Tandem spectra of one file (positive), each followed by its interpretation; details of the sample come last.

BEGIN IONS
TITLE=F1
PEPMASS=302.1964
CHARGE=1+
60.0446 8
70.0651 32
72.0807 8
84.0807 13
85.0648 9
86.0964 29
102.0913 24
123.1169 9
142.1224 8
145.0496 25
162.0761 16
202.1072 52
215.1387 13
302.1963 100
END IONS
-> [M+H]+ of C15H27NO5; best candidate, uncertain: CC1(C)CC(O)CC(C)(C)N1CCOC(=O)CCC(=O)O. Estimated probability 0.54. Retention time: 2.1 min.
Chance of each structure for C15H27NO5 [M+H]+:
- CC1(C)CC(O)CC(C)(C)N1CCOC(=O)CCC(=O)O (54%)
- CC1(C)CC(O)CC(C)(C)N1CCOC(=O)CCOC=O (4%)
- other (42%)
Annotated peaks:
- 60.0446 C2H6NO+
- 70.0651 C4H8N+
- 72.0807 C4H10N+
- 84.0807 C5H10N+
- 85.0648 C5H9O+
- 86.0964 C5H12N+
- 102.0913 C5H12NO+
- 123.1169 C9H15+ (C6H13NO5 lost)
- 142.1224 C8H16NO+ (C7H12O4 lost)
- 145.0496 C6H9O4+ (C9H19NO lost)
- 162.0761 C6H12NO4+ (C9H16O lost)
- 202.1072 C9H16NO4+ (C6H12O lost)
- 302.1963 precursor

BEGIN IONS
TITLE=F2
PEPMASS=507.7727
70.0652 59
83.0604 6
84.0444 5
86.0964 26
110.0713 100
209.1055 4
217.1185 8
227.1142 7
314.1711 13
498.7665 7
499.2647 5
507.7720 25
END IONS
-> Fragments with one fitting formula: 110.0713 C5H8N3+, 86.0964 C5H12N+, 84.0444 C4H6NO+, 83.0604 C4H7N2+, 70.0652 C4H8N+. Often a marker: 110.0713 (histidine immonium), 86.0964 (leucine or isoleucine immonium), 70.0652 (proline immonium); isomers are possible. Retention time: 3.5 min.

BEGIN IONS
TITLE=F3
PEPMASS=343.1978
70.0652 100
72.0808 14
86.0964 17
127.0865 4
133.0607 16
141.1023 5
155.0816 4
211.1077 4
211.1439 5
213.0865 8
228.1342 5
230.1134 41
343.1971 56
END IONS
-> Tentatively Ile-Pro-Asn, CCC(C)C(N)C(=O)N1CCCC1C(=O)NC(CC(N)=O)C(=O)O or a related isomer (C15H26N4O5, [M+H]+). Estimated probability 0.52. Retention time: 2.1 min.
Chance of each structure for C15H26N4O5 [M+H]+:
- Leu-Pro-Asn, CC(C)CC(N)C(=O)N1CCCC1C(=O)NC(CC(N)=O)C(=O)O (7%)
- Ile-Pro-Asn, CCC(C)C(N)C(=O)N1CCCC1C(=O)NC(CC(N)=O)C(=O)O (4%)
- other (89%)
Annotated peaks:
- 70.0652 C4H8N+
- 72.0808 C4H10N+
- 86.0964 C5H12N+
- 127.0865 C6H11N2O+
- 133.0607 C4H9N2O3+
- 141.1023 C7H13N2O+
- 155.0816 C7H11N2O2+ (C8H16N2O3 lost)
- 211.1077 C10H15N2O3+ (C5H12N2O2 lost)
- 211.1439 C11H19N2O2+ (C4H8N2O3 lost)
- 213.0865 C9H13N2O4+ (C6H14N2O lost)
- 228.1342 C10H18N3O3+ (C5H9NO2 lost)
- 230.1134 C9H16N3O4+ (C6H11NO lost)
- 343.1971 precursor

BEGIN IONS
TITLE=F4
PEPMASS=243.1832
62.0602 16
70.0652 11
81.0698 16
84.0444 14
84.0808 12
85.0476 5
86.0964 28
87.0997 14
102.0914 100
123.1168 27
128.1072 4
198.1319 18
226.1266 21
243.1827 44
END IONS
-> Fragments with one fitting formula: 123.1168 C9H15+, 102.0914 C5H12NO+, 86.0964 C5H12N+, 84.0808 C5H10N+, 84.0444 C4H6NO+, 81.0698 C6H9+, 70.0652 C4H8N+, 62.0602 C2H8NO+. Often a marker: 86.0964 (leucine or isoleucine immonium); isomers are possible. Retention time: 3.3 min.

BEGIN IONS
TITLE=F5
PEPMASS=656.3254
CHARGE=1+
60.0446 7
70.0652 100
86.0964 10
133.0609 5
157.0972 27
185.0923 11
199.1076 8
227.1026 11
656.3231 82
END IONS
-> Tentatively CCC(C)C(NC(=O)C(CCC(=O)O)NC(=O)C1CCCN1C(=O)C1CCCN1C(=O)C(N)CO)C(=O)NC(CC(N)=O)C(=O)O or a related isomer (C28H45N7O11, [M+H]+). Estimated probability 0.52. Retention time: 3.5 min.
Chance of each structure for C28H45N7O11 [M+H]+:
- CCC(C)C(NC(=O)C(CCC(=O)O)NC(=O)C1CCCN1C(=O)C1CCCN1C(=O)C(N)CO)C(=O)NC(CC(N)=O)C(=O)O (18%)
- CC(C)CC(NC(=O)C(CCC(=O)O)NC(=O)C1CCCN1C(=O)C1CCCN1C(=O)C(N)CO)C(=O)NC(CC(N)=O)C(=O)O (in silico) (3%)
- other (79%)
Annotated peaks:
- 60.0446 C2H6NO+
- 70.0652 C4H8N+
- 86.0964 C5H12N+
- 133.0609 C4H9N2O3+
- 157.0972 C7H13N2O2+
- 185.0923 C8H13N2O3+
- 199.1076 C9H15N2O3+
- 227.1026 C10H15N2O4+
- 656.3231 precursor

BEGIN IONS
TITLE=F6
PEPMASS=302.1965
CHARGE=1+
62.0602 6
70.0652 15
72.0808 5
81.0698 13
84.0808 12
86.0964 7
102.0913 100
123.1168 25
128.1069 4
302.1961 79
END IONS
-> [M+H]+ of C15H27NO5; best candidate, uncertain: CC1(C)CC(OC(=O)CCC(=O)O)CC(C)(C)N1CCO. Estimated probability 0.62. Retention time: 3.0 min.
Chance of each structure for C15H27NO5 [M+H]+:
- CC1(C)CC(OC(=O)CCC(=O)O)CC(C)(C)N1CCO (62%)
- CC1(C)CC(O)CC(C)(C)N1CCOC(=O)CCC(=O)O (5%)
- CCON1C(C)(C)CC(OC(=O)CCC(=O)O)CC1(C)C (4%)
- CC(O)N1C(C)(C)CC(OC(=O)CCC(=O)O)CC1(C)C (3%)
- other (26%)
Annotated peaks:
- 62.0602 C2H8NO+
- 70.0652 C4H8N+
- 72.0808 C4H10N+
- 81.0698 C6H9+
- 84.0808 C5H10N+
- 86.0964 C5H12N+
- 102.0913 C5H12NO+
- 123.1168 C9H15+ (C6H13NO5 lost)
- 128.1069 C7H14NO+ (C8H14O4 lost)
- 302.1961 precursor

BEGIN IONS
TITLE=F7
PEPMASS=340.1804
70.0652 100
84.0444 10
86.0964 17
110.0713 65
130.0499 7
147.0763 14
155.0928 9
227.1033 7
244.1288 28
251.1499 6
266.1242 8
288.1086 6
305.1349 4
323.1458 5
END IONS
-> Fragments with one fitting formula: 155.0928 C6H11N4O+, 130.0499 C5H8NO3+, 110.0713 C5H8N3+, 86.0964 C5H12N+, 84.0444 C4H6NO+, 70.0652 C4H8N+. Often a marker: 110.0713 (histidine immonium), 86.0964 (leucine or isoleucine immonium), 70.0652 (proline immonium); isomers are possible. Retention time: 3.0 min.

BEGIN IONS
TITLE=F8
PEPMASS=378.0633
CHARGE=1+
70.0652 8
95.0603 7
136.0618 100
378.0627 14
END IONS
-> Ranked ion formulas (unconfirmed): C11H17N5O6PS+ (96% of fragment height). The first would be C11H16N5O6PS as [M+H]+. Assuming C11H17N5O6PS+: assigned ions: 136.0618 C5H6N5+, 95.0603 C5H7N2+, 70.0652 C4H8N+. Retention time: 2.1 min.

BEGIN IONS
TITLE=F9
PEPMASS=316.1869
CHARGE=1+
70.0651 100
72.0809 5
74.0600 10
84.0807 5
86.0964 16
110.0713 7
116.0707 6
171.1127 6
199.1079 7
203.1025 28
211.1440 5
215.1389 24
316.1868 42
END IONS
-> Tentatively Ile-Pro-Ser, CCC(C)C(N)C(=O)N1CCCC1C(=O)NC(CO)C(=O)O or a related isomer (C14H25N3O5, [M+H]+). Estimated probability 0.51. Retention time: 2.8 min.
Annotated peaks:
- 70.0651 C4H8N+
- 72.0809 C4H10N+
- 74.0600 C3H8NO+
- 84.0807 C5H10N+
- 86.0964 C5H12N+
- 110.0713 C5H8N3+
- 116.0707 C5H10NO2+
- 171.1127 C8H15N2O2+ (C6H11NO3 lost)
- 199.1079 C9H15N2O3+ (C5H11NO2 lost)
- 203.1025 C8H15N2O4+ (C6H11NO lost)
- 211.1440 C11H19N2O2+ (C3H7NO3 lost)
- 215.1389 C10H19N2O3+ (C4H7NO2 lost)
- 316.1868 precursor

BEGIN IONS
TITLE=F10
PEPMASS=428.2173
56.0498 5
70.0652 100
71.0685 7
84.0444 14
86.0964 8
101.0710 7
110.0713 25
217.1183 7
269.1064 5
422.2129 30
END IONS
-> Fragments with one fitting formula: 110.0713 C5H8N3+, 101.0710 C4H9N2O+, 86.0964 C5H12N+, 84.0444 C4H6NO+, 70.0652 C4H8N+, 56.0498 C3H6N+. Often a marker: 110.0713 (histidine immonium), 70.0652 (proline immonium); isomers are possible. Retention time: 3.4 min.

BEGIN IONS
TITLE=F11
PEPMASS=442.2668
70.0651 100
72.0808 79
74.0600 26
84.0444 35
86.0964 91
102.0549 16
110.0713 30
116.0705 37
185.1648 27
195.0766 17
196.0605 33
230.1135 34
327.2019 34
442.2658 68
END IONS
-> Tentatively Pro-Pro, O=C(O)C1CCCN1C(=O)C1CCCN1 or a related isomer (C10H16N2O3, [2M+NH4]+). This ion alone may not settle the call. Estimated probability 0.52. Retention time: 3.5 min.
Annotated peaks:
- 70.0651 C4H8N+
- 72.0808 C4H10N+
- 74.0600 C3H8NO+
- 84.0444 C4H6NO+
- 86.0964 C5H12N+
- 102.0549 C4H8NO2+
- 110.0713 C5H8N3+
- 116.0705 C5H10NO2+
- 185.1648 C10H21N2O+
- 195.0766 C9H11N2O3+
- 196.0605 C9H10NO4+
- 230.1135 C9H16N3O4+
- 327.2019 C15H27N4O4+ (C5H9NO2 lost)
- 442.2658 precursor

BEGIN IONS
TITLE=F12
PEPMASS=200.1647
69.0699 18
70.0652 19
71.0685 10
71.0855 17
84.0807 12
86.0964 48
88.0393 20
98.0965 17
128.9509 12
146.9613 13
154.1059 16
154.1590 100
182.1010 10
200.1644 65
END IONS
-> Ion C11H22NO2+, likely [M+H]+ of C11H21NO2; structure open. Estimated probability 0.71. Retention time: 1.2 min.
Annotated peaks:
- 69.0699 C5H9+ (C6H13NO2 lost)
- 70.0652 C4H8N+ (C7H14O2 lost)
- 71.0855 C5H11+ (C6H11NO2 lost)
- 84.0807 C5H10N+ (C6H12O2 lost)
- 86.0964 C5H12N+ (C6H10O2 lost)
- 88.0393 C3H6NO2+ (C8H16 lost)
- 98.0965 C6H12N+ (C5H10O2 lost)
- 154.1590 C10H20N+ (CH2O2 lost)
- 200.1644 precursor

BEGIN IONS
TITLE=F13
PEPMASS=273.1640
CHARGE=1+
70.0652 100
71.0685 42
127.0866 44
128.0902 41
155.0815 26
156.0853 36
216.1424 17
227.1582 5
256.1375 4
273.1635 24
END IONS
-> Tentatively Gly-Pro-Val, CC(C)C(NC(=O)C1CCCN1C(=O)CN)C(=O)O or a related isomer (C12H21N3O4, [M+H]+). The selected precursor is its M+1 isotope peak. Estimated probability 0.57. Retention time: 2.1 min.

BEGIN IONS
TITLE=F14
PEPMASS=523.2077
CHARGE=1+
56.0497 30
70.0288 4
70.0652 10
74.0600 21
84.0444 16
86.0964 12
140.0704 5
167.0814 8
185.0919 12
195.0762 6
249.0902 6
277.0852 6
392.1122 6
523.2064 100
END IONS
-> Ranked ion formulas (unconfirmed): C28H31N2O8+ (100% of fragment height). The first would be C28H30N2O8 as [M+H]+. Assuming C28H31N2O8+: fragments: 392.1122 C22H18NO6+, 277.0852 C18H13O3+, 249.0902 C17H13O2+, 195.0762 C9H11N2O3+, 185.0919 C8H13N2O3+, 167.0814 C8H11N2O2+, 140.0704 C7H10NO2+, 86.0964 C5H12N+, 84.0444 C4H6NO+, 74.0600 C3H8NO+, 70.0652 C4H8N+, 70.0288 C3H4NO+, 56.0497 C3H6N+. Retention time: 3.3 min.

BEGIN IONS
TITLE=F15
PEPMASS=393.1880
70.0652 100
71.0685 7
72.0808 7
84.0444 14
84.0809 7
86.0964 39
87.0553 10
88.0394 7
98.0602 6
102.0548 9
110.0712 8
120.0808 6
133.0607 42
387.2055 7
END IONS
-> Fragments with one fitting formula: 120.0808 C8H10N+, 110.0712 C5H8N3+, 102.0548 C4H8NO2+, 98.0602 C5H8NO+, 88.0394 C3H6NO2+, 87.0553 C3H7N2O+, 86.0964 C5H12N+, 84.0809 C5H10N+, 84.0444 C4H6NO+, 72.0808 C4H10N+, 70.0652 C4H8N+. Often a marker: 86.0964 (leucine or isoleucine immonium), 70.0652 (proline immonium); isomers are possible. Ranked ion formulas (unconfirmed): C17H33N2O4S2+ (88% of fragment height); C16H29N2O9+ (85% of fragment height). Retention time: 3.5 min.

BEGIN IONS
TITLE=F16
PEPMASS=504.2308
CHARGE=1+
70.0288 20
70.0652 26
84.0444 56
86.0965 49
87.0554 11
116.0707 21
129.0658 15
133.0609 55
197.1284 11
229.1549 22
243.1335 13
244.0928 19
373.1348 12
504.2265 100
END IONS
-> Fragments with one fitting formula: 129.0658 C5H9N2O2+, 116.0707 C5H10NO2+, 87.0554 C3H7N2O+, 86.0965 C5H12N+, 84.0444 C4H6NO+, 70.0652 C4H8N+, 70.0288 C3H4NO+. Often a marker: 86.0965 (leucine or isoleucine immonium), 84.0444 (glutamate or glutamine fragment), 70.0652 (proline immonium); isomers are possible. Ranked ion formulas (unconfirmed): C20H34N5O10+ (100% of fragment height). Retention time: 3.3 min.

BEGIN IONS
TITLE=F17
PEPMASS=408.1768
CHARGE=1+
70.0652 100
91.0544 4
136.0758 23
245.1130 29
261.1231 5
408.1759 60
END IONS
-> [M+H]+ of C19H25N3O7; probably Tyr-Pro-Glu, NC(Cc1ccc(O)cc1)C(=O)N1CCCC1C(=O)NC(CCC(=O)O)C(=O)O or a near isomer. Likely class: Polypeptides. Estimated probability 0.77. Retention time: 2.0 min.
Chance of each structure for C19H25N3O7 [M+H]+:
- Tyr-Pro-Glu, NC(Cc1ccc(O)cc1)C(=O)N1CCCC1C(=O)NC(CCC(=O)O)C(=O)O (77%)
- other (23%)
Annotated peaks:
- 70.0652 C4H8N+
- 91.0544 C7H7+
- 136.0758 C8H10NO+
- 245.1130 C10H17N2O5+ (C9H9NO2 lost)
- 261.1231 C14H17N2O3+ (C5H9NO4 lost)
- 408.1759 precursor

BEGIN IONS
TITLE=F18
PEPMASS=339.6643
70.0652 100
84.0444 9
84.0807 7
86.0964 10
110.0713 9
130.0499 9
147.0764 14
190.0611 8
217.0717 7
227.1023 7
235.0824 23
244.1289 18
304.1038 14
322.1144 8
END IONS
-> Fragments with one fitting formula: 130.0499 C5H8NO3+, 110.0713 C5H8N3+, 86.0964 C5H12N+, 84.0807 C5H10N+, 84.0444 C4H6NO+, 70.0652 C4H8N+. Often a marker: 70.0652 (proline immonium); isomers are possible. Retention time: 3.3 min.

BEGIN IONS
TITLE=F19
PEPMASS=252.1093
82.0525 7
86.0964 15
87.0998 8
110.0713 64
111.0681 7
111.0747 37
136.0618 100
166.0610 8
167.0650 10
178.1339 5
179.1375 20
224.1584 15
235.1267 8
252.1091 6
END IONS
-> Ion C10H14N5O3+, likely [M+H]+ of C10H13N5O3; structure open. Estimated probability 0.73. Retention time: 1.4 min.
Annotated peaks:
- 110.0713 C5H8N3+ (C5H6N2O3 lost)
- 136.0618 C5H6N5+ (C5H8O3 lost)
- 166.0610 C7H8N3O2+ (C3H6N2O lost)
- 252.1091 precursor

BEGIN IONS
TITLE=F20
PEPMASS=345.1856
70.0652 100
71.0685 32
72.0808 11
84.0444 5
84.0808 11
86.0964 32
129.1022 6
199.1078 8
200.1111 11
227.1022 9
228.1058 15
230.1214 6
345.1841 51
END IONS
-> Fragments with one fitting formula: 129.1022 C6H13N2O+, 86.0964 C5H12N+, 84.0808 C5H10N+, 84.0444 C4H6NO+, 72.0808 C4H10N+, 70.0652 C4H8N+. Often a marker: 86.0964 (leucine or isoleucine immonium), 70.0652 (proline immonium); isomers are possible. Retention time: 3.0 min.

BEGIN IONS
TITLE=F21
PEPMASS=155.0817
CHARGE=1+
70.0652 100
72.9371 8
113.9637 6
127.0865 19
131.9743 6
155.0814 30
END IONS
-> Tentatively Cyclo-prolylglycine, O=C1NCC(=O)N2CCCC12 or a related isomer (C7H10N2O2, [M+H]+). Estimated probability 0.64. Retention time: 2.1 min.
Chance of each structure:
- Cyclo-prolylglycine, O=C1NCC(=O)N2CCCC12 as [M+H]+ (64%)
- Glycyl-L-proline, NCC(=O)N1CCCC1C(=O)O as [M+H-H2O]+ (4%)
- other (32%)
Annotated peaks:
- 70.0652 C4H8N+ (C3H3NO2 lost)
- 127.0865 C6H11N2O+ (CO lost)
- 155.0814 precursor

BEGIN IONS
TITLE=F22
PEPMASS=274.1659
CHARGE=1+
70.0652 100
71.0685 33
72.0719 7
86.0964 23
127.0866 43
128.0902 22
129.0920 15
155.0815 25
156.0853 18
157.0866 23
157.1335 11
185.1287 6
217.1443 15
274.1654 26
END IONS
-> Fragments with one fitting formula: 127.0866 C6H11N2O+, 86.0964 C5H12N+, 70.0652 C4H8N+. Often a marker: 86.0964 (leucine or isoleucine immonium), 70.0652 (proline immonium); isomers are possible. Retention time: 2.1 min.

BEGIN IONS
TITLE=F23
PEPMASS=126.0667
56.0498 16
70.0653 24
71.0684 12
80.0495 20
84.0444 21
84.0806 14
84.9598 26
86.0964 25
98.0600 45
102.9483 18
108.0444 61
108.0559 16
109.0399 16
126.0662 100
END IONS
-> Mass differences fit NH3 to 109.0399, H2O to 108.0559. Fragments with one fitting formula: 109.0399 C5H5N2O+, 108.0559 C5H6N3+, 98.0600 C5H8NO+, 84.0444 C4H6NO+, 80.0495 C5H6N+, 70.0653 C4H8N+, 56.0498 C3H6N+. Often a marker: 84.0444 (glutamate or glutamine fragment), 70.0653 (proline immonium); isomers are possible. Retention time: 1.1 min.

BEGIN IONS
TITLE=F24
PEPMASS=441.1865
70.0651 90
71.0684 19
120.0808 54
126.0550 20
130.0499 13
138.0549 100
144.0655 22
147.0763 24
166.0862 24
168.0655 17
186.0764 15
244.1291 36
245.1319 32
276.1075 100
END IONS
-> Ion C20H29N2O9+, likely [M+H]+ of C20H28N2O9; structure open. Estimated probability 0.74. Retention time: 1.8 min.
Chance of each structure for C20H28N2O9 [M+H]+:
- CC(=O)NC1C(O)OC(CO)C(O)C1OC(C)C(=O)NC(Cc1ccccc1)C(=O)O (in silico) (12%)
- other (88%)
Annotated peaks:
- 70.0651 C4H8N+
- 120.0808 C8H10N+
- 126.0550 C6H8NO2+
- 130.0499 C5H8NO3+
- 138.0549 C7H8NO2+
- 144.0655 C6H10NO3+
- 147.0763 C5H11N2O3+
- 166.0862 C9H12NO2+
- 168.0655 C8H10NO3+
- 186.0764 C8H12NO4+
- 245.1319 C19H17+ (CH12N2O9 lost)
- 276.1075 C11H18NO7+ (C9H11NO2 lost)

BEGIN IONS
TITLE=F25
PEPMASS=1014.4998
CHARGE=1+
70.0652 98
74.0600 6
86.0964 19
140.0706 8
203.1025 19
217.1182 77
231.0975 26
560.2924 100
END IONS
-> Fragments with one fitting formula: 140.0706 C7H10NO2+, 86.0964 C5H12N+, 74.0600 C3H8NO+, 70.0652 C4H8N+. Often a marker: 86.0964 (leucine or isoleucine immonium), 70.0652 (proline immonium); isomers are possible. Retention time: 3.6 min.

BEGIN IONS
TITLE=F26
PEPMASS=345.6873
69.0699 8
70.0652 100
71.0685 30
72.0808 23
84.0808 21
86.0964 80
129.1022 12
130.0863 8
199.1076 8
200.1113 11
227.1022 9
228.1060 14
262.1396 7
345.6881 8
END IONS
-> Fragments with one fitting formula: 130.0863 C6H12NO2+, 129.1022 C6H13N2O+, 86.0964 C5H12N+, 84.0808 C5H10N+, 72.0808 C4H10N+, 70.0652 C4H8N+, 69.0699 C5H9+. Often a marker: 86.0964 (leucine or isoleucine immonium), 84.0808 (lysine or pipecolate immonium), 70.0652 (proline immonium); isomers are possible. Retention time: 3.0 min.

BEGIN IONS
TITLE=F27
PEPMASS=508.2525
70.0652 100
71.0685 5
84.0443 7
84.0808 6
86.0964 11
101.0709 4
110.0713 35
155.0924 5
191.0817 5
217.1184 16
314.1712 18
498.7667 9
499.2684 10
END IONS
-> Ion C22H34N7O7+, likely [M+H]+ of C22H33N7O7; structure open. This scan alone may not settle the call. Estimated probability 0.85. Retention time: 3.5 min.
Chance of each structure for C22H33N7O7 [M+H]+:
- CCC(C)C(NC(=O)CNC(=O)C1CCC(=O)N1)C(=O)NC(Cc1cnc[nH]1)C(=O)NC(C)C(=O)O (in silico) (17%)
- other (83%)
Annotated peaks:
- 70.0652 C4H8N+
- 84.0443 C4H6NO+
- 84.0808 C5H10N+
- 86.0964 C5H12N+
- 101.0709 C4H9N2O+
- 110.0713 C5H8N3+
- 155.0924 C6H11N4O+
- 191.0817 C10H11N2O2+
- 217.1184 C9H17N2O4+
- 314.1712 C14H24N3O5+ (C8H10N4O2 lost)

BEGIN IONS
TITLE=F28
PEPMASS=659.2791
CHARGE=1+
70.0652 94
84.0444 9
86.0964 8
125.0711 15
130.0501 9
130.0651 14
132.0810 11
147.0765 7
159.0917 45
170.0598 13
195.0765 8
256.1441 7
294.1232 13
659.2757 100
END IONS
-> [M+H]+ of C29H38N8O10; probably NC(=O)CCC(NC(=O)C(CC(=O)O)NC(=O)C(Cc1c[nH]c2ccccc12)NC(=O)C1CCCN1C(=O)C(N)CC(N)=O)C(=O)O or a near isomer. Estimated probability 0.74. Retention time: 3.6 min.
Chance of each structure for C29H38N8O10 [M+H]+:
- NC(=O)CCC(NC(=O)C(CC(=O)O)NC(=O)C(Cc1c[nH]c2ccccc12)NC(=O)C1CCCN1C(=O)C(N)CC(N)=O)C(=O)O (74%)
- other (26%)
Annotated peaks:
- 70.0652 C4H8N+
- 84.0444 C4H6NO+
- 86.0964 C5H12N+
- 125.0711 C6H9N2O+
- 130.0501 C5H8NO3+
- 130.0651 C9H8N+
- 132.0810 C9H10N+
- 147.0765 C5H11N2O3+
- 159.0917 C10H11N2+
- 170.0598 C11H8NO+
- 195.0765 C9H11N2O3+
- 256.1441 C15H18N3O+
- 294.1232 C17H16N3O2+
- 659.2757 precursor

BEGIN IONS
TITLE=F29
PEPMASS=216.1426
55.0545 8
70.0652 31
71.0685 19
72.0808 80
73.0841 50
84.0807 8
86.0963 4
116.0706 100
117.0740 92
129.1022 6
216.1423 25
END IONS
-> [M+H]+ of C10H18N2O3; probably Valylproline, CC(C)C(N)C(=O)N1CCCC1C(=O)O or a near isomer. Likely class: Carboxylic acids and derivatives. The selected precursor is its M+1 isotope peak. Estimated probability 0.71. Retention time: 1.5 min.

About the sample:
MS platform: Q Exactive
Study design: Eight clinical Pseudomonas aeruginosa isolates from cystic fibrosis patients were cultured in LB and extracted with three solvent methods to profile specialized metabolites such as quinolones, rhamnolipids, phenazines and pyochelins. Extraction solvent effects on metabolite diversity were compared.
Run type: blank
Data set: P aeruginosa specialized metabolome
Repository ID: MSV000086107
